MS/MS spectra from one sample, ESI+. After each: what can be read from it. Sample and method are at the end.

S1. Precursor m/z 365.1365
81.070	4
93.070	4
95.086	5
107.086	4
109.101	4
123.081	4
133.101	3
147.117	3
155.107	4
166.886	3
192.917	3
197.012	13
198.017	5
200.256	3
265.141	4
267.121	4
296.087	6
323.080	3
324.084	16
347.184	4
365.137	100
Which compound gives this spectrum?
Tentative composition C20H22NaO5+. A better scan would help confirm this. Observed at 227 s.

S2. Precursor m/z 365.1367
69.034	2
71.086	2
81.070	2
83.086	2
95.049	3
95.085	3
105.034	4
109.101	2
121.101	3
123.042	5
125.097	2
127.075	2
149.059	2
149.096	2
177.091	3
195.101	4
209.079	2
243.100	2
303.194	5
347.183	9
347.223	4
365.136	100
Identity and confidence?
Tentative composition C20H22NaO5+. A better scan would help confirm this. Observed at 245 s.
Annotated peaks: 365.136 C20H22NaO5+ precursor | 243.100 C13H16NaO3+ (C7H6O2 lost) | 209.079 C9H14NaO4+ (C11H8O lost) | 195.101 C11H15O3+ (C9H7NaO2 lost) | 177.091 C11H13O2+ (C9H9NaO3 lost) | 149.096 C10H13O+ | 149.059 C9H9O2+ | 127.075 C7H11O2+ | 125.097 C8H13O+ | 123.042 C5H8NaO2+ | 121.101 C9H13+ | 109.101 C8H13+ | 105.034 C7H5O+ | 95.085 C7H11+ | 95.049 C6H7O+ | 83.086 C6H11+ | 81.070 C6H9+ | 71.086 C5H11+ | 69.034 C4H5O+

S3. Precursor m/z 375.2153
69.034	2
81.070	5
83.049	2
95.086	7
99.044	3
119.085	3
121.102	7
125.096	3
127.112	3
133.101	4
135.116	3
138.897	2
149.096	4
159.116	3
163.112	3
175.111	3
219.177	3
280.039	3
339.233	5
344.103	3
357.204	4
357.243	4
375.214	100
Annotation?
Tentative composition C20H32NaO5+. Observed at 249 s.
Annotated peaks: 375.214 C20H32NaO5+ precursor | 357.204 C20H30NaO4+ (H2O lost) | 175.111 C12H15O+ | 163.112 C11H15O+ | 149.096 C10H13O+ | 133.101 C10H13+ | 127.112 C8H15O+ | 125.096 C8H13O+ | 121.102 C9H13+ | 119.085 C9H11+ | 99.044 C5H7O2+ | 95.086 C7H11+ | 83.049 C5H7O+ | 81.070 C6H9+ | 69.034 C4H5O+
Ranked candidates for C20H32O5 [M+Na]+: Thromboxane A2, CCCCCC(O)C=CC1OC2CC(O2)C1CC=CCCCC(=O)O (0.32) | none of these (0.68)

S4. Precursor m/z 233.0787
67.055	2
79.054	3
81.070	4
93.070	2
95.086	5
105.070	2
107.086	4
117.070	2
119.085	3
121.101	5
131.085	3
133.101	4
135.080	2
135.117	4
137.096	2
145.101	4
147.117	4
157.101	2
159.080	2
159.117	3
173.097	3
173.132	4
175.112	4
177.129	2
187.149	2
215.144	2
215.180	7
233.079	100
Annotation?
Ion C11H14NaO4+, likely [M+Na]+ of C11H14O4; structure open. Observed at 255 s.
Annotated peaks: 233.079 C11H14NaO4+ precursor | 159.080 C11H11O+ (H3NaO3 lost) | 137.096 C9H13O+ (C2HNaO3 lost) | 135.080 C9H11O+ (C2H3NaO3 lost) | 131.085 C10H11+ (CH3NaO4 lost) | 121.101 C9H13+ (C2HNaO4 lost) | 119.085 C9H11+ (C2H3NaO4 lost) | 117.070 C9H9+ (C2H5NaO4 lost) | 107.086 C8H11+ (C3H3NaO4 lost) | 105.070 C8H9+ (C3H5NaO4 lost) | 95.086 C7H11+ (C4H3NaO4 lost) | 93.070 C7H9+ (C4H5NaO4 lost) | 81.070 C6H9+ (C5H5NaO4 lost) | 79.054 C6H7+ (C5H7NaO4 lost) | 67.055 C5H7+ (C6H7NaO4 lost)

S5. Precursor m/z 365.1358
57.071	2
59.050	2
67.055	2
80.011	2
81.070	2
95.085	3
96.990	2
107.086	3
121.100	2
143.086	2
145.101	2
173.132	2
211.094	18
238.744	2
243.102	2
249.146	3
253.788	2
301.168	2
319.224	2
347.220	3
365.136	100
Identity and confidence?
Tentative composition C20H22NaO5+. A better scan would help confirm this. Observed at 280 s.
Annotated peaks: 365.136 C20H22NaO5+ precursor | 243.102 C15H15O3+ (C5H7NaO2 lost) | 211.094 C9H16NaO4+ (C11H6O lost) | 145.101 C11H13+ | 143.086 C11H11+ | 121.100 C9H13+ | 107.086 C8H11+ | 96.990 C2H2NaO3+ | 95.085 C7H11+ | 81.070 C6H9+ | 67.055 C5H7+ | 59.050 C3H7O+ | 57.071 C4H9+

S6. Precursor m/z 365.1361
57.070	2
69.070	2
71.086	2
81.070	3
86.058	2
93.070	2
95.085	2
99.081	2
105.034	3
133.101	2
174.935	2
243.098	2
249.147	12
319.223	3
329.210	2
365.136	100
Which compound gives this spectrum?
Tentative composition C20H22NaO5+. This ion alone may not settle the call. Observed at 297 s.

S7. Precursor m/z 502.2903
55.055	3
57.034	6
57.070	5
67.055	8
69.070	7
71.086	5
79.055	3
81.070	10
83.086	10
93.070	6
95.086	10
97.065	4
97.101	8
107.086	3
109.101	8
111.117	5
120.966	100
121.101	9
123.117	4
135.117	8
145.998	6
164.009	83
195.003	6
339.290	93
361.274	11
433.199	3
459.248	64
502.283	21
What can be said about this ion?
The ion is C23H46NNaO7P+. Likely class: Glycerophospholipids. Observed at 317 s.
Annotated peaks: 459.248 C21H41NaO7P+ (C2H5N lost) | 339.290 C21H39O3+ (C2H7NNaO4P lost) | 195.003 C3H9NaO6P+ | 164.009 C2H8NNaO4P+ | 145.998 C2H6NNaO3P+ | 135.117 C10H15+ | 121.101 C9H13+ | 111.117 C8H15+ | 109.101 C8H13+ | 97.101 C7H13+ | 95.086 C7H11+ | 93.070 C7H9+ | 83.086 C6H11+ | 81.070 C6H9+ | 71.086 C5H11+ | 69.070 C5H9+ | 67.055 C5H7+ | 57.070 C4H9+ | 57.034 C3H5O+

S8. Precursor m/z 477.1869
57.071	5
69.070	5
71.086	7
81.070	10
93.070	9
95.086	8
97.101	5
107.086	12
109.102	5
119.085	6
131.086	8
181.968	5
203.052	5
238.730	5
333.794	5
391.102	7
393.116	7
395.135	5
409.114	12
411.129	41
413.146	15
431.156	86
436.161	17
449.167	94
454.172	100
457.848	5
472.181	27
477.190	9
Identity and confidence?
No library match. No confident formula. Fragments with one fitting formula: 131.086 C10H11+, 119.085 C9H11+, 109.102 C8H13+, 107.086 C8H11+, 97.101 C7H13+, 95.086 C7H11+, 93.070 C7H9+, 81.070 C6H9+, 71.086 C5H11+. Observed at 322 s.

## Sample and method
Species: Homo sapiens
Instrument: Q Exactive
Treatment: bacteriophage therapy with antibiotics
Extract: methanol-water (4:1)
Method: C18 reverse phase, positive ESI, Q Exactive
Material: saliva swab
Clinical group: Staphylococcus aureus device infection
Study: Bacteriophage
Tags: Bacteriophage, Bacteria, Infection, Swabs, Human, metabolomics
